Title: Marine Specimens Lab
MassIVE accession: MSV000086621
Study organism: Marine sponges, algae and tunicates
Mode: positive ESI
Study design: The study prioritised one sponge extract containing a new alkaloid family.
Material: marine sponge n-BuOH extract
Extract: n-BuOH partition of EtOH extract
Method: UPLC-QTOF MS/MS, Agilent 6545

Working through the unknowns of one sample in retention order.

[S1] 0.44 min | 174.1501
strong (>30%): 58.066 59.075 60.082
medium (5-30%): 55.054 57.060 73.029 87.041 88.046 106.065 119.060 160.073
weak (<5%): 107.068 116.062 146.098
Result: Tentative composition C9H20NO2+. This scan alone may not settle the call.
Candidates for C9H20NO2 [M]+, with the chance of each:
- Muscarine, CC1OC(C[N+](C)(C)C)CC1O: 30%
- not listed: 70%
Peak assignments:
- m/z 55.054 C4H7+
- m/z 58.066 C3H8N+
- m/z 60.082 C3H10N+
- m/z 73.029 C3H5O2+

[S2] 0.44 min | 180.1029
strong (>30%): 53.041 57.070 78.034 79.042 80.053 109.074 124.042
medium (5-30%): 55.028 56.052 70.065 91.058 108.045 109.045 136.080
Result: Ion formula C10H14NO2+; adduct and structure open. This scan alone may not settle the call. Much of the strong signal is not assigned to this ion.

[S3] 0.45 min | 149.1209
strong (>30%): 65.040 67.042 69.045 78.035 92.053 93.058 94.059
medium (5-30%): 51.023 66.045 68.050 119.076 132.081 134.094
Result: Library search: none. No formula scored well. Neutral losses: C4H8 to 93.058.

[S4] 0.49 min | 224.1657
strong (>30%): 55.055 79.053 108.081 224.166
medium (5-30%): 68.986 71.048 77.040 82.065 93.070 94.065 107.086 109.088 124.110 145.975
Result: Tentative composition C13H22NO2+. This scan alone may not settle the call.
Peak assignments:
- m/z 55.055 C4H7+
- m/z 71.048 C4H7O+
- m/z 77.040 C6H5+
- m/z 79.053 C6H7+
- m/z 82.065 C5H8N+
- m/z 93.070 C7H9+
- m/z 94.065 C6H8N+
- m/z 107.086 C8H11+
- m/z 108.081 C7H10N+
- m/z 224.166 C13H22NO2+ precursor

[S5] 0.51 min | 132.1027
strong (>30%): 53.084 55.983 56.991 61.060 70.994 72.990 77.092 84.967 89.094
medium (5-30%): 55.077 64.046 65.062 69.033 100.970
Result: Ion formula C6H14NO2+; adduct and structure open. This scan alone may not settle the call. Much of the strong signal is not assigned to this ion.

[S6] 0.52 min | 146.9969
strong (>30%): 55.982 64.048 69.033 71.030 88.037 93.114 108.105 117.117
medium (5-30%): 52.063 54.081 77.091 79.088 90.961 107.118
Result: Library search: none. No formula scored well.

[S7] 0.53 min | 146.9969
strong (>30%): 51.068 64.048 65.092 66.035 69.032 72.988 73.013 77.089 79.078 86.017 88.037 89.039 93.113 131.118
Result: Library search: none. No formula scored well. Fragments with one fitting formula: 66.035 C4H4N+.

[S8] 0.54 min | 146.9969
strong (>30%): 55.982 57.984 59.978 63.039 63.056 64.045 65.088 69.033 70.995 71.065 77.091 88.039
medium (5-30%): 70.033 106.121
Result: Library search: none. No formula scored well.

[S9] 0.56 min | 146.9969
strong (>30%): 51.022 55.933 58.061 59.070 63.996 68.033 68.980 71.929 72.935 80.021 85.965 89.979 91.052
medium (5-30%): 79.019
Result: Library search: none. No formula scored well. Neutral losses: C3H9NO2 to 55.933.

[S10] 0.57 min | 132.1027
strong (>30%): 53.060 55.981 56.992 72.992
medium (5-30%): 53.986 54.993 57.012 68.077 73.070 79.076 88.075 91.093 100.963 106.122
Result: Ion formula C6H14NO2+; adduct and structure open. This scan alone may not settle the call. Much of the strong signal is not assigned to this ion.

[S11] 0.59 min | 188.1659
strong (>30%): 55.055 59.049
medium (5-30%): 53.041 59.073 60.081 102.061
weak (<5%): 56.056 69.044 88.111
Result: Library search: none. No formula scored well. Fragments with one fitting formula: 60.081 C3H10N+, 59.049 C3H7O+, 55.055 C4H7+.

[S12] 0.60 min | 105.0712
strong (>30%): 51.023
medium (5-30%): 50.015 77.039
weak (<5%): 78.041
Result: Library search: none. No formula scored well. Fragments with one fitting formula: 77.039 C6H5+, 51.023 C4H3+.

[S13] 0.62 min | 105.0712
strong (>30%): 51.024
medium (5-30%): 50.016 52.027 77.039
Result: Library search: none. No formula scored well. Fragments with one fitting formula: 77.039 C6H5+, 51.024 C4H3+.

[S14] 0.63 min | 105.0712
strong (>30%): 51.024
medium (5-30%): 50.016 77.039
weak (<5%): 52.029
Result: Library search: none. No formula scored well. Neutral losses: C2H4 to 77.039. Fragments with one fitting formula: 77.039 C6H5+, 51.024 C4H3+.

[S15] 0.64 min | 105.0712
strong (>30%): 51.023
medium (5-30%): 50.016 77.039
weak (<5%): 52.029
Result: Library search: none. No formula scored well. Neutral losses: C2H4 to 77.039. Fragments with one fitting formula: 77.039 C6H5+, 51.023 C4H3+.

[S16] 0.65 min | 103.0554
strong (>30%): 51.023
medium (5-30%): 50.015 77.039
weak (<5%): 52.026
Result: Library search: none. No formula scored well. Fragments with one fitting formula: 77.039 C6H5+, 51.023 C4H3+.

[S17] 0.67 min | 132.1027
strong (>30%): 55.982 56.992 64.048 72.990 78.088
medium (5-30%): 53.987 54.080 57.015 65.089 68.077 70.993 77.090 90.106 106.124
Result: Tentative composition C6H14NO2+. This scan alone may not settle the call. Much of the strong signal is not assigned to this ion.

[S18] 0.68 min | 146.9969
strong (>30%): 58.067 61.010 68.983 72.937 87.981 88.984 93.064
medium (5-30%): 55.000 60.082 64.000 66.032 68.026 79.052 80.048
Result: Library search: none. No formula scored well.

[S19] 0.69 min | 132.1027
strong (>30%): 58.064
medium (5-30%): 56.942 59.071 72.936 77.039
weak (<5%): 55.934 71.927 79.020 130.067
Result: Ion C6H14NO2+, likely [M+H]+ of C6H13NO2; structure open.
Peak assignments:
- m/z 58.064 C3H8N+

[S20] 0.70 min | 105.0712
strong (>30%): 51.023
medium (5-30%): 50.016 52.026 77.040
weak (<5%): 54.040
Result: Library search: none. No formula scored well. Neutral losses: C2H4 to 77.040. Fragments with one fitting formula: 51.023 C4H3+.

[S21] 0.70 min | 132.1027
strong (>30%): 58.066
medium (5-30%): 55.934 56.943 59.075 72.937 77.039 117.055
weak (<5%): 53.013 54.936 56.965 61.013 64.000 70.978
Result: Ion C6H14NO2+, likely [M+H]+ of C6H13NO2; structure open.
Peak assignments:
- m/z 58.066 C3H8N+

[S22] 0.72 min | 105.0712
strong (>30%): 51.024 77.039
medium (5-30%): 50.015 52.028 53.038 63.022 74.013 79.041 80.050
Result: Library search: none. No formula scored well. Fragments with one fitting formula: 77.039 C6H5+, 51.024 C4H3+.

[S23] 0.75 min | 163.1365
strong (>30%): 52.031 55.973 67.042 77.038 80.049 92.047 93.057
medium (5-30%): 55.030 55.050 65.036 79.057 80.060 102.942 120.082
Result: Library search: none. No formula scored well.

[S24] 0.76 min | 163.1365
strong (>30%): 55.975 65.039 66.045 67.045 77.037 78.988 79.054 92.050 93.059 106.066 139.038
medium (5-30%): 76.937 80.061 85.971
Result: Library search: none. No formula scored well. Fragments with one fitting formula: 106.066 C7H8N+, 92.050 C6H6N+.

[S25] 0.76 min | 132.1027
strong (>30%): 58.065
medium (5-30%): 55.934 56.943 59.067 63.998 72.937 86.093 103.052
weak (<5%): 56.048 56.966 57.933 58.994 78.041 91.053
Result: Ion C6H14NO2+, likely [M+H]+ of C6H13NO2; structure open.
Peak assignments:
- m/z 58.065 C3H8N+

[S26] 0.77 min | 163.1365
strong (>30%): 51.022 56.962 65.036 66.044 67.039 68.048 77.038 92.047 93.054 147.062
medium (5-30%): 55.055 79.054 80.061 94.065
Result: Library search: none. No formula scored well.

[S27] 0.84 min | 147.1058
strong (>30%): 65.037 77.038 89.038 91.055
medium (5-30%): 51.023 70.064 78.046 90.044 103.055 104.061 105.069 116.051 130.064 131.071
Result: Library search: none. No formula scored well. Fragments with one fitting formula: 103.055 C8H7+, 91.055 C7H7+. Often a marker: 91.055 (benzyl or tropylium); isomers are possible.

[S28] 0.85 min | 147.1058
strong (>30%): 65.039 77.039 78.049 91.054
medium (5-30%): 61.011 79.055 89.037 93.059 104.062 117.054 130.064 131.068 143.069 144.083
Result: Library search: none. No formula scored well. Fragments with one fitting formula: 91.054 C7H7+, 79.055 C6H7+, 77.039 C6H5+. Often a marker: 91.054 (benzyl or tropylium); isomers are possible.

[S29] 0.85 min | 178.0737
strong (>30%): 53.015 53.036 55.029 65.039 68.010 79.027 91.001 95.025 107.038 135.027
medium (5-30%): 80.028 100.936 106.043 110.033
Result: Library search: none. No formula scored well. Fragments with one fitting formula: 55.029 C2H3N2+.
